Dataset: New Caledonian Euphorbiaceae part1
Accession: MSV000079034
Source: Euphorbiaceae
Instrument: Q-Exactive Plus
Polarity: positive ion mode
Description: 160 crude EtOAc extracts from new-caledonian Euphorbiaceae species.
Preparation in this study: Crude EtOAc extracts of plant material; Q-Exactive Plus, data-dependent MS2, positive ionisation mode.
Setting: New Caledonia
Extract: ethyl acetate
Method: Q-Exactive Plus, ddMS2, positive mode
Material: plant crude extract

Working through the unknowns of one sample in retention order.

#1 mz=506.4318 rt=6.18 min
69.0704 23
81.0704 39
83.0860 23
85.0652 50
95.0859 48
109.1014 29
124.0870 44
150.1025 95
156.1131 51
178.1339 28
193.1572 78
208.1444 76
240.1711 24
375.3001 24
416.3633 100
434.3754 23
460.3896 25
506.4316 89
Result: Small ions: 156.1131 C7H14N3O+, 150.1025 C8H12N3+, 124.0870 C6H10N3+, 109.1014 C8H13+, 95.0859 C7H11+, 85.0652 C5H9O+, 83.0860 C6H11+, 81.0704 C6H9+, 69.0704 C5H9+. No confident formula. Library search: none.

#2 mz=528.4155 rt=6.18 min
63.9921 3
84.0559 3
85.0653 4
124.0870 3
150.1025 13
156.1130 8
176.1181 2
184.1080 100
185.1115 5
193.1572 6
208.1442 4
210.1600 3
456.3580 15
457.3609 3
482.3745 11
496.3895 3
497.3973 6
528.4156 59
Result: Small ions: 156.1130 C7H14N3O+, 150.1025 C8H12N3+. No confident formula. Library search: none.

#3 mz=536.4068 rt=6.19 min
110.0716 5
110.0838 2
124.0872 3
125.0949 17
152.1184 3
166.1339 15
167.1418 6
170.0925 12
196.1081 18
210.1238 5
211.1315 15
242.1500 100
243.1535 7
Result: Small ions: 170.0925 C7H12N3O2+, 166.1339 C9H16N3+, 110.0716 C5H8N3+. No confident formula. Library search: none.
